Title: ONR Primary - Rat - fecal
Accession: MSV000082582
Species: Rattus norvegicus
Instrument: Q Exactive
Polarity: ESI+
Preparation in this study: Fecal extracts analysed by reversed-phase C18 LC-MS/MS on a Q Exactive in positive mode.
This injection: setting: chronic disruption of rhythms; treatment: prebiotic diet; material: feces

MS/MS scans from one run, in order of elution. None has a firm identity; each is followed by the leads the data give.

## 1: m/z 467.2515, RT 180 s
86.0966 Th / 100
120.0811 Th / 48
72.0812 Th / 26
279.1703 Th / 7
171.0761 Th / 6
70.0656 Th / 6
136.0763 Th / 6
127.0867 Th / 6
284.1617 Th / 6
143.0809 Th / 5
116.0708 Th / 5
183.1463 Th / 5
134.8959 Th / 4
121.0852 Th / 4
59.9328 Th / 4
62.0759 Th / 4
Tentative composition C22H35N4O7+.
Fragment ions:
  m/z 279.1703 C15H23N2O3+
  m/z 171.0761 C7H11N2O3+
  m/z 143.0809 C6H11N2O2+
  m/z 136.0763 C8H10NO+
  m/z 127.0867 C6H11N2O+
  m/z 120.0811 C8H10N+
  m/z 116.0708 C5H10NO2+
  m/z 86.0966 C5H12N+
  m/z 72.0812 C4H10N+
  m/z 70.0656 C4H8N+

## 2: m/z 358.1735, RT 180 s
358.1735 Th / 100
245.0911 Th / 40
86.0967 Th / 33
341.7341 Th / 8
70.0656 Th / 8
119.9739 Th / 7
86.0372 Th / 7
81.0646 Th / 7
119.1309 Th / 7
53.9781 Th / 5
The ion is C17H25N3NaO4+. Another ion of the same compound would help confirm this.

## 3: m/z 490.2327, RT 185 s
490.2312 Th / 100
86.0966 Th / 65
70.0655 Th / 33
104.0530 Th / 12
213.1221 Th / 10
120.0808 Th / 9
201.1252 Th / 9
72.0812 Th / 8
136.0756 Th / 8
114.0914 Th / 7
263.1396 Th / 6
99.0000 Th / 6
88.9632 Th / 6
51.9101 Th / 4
Tentative composition C26H33N3NaO5+. A better scan would help confirm this.
Fragment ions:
  m/z 490.2312 C26H33N3NaO5+ precursor
  m/z 263.1396 C14H19N2O3+
  m/z 201.1252 C12H18NaO+
  m/z 136.0756 C8H10NO+
  m/z 120.0808 C8H10N+
  m/z 114.0914 C6H12NO+
  m/z 86.0966 C5H12N+
  m/z 72.0812 C4H10N+
  m/z 70.0655 C4H8N+
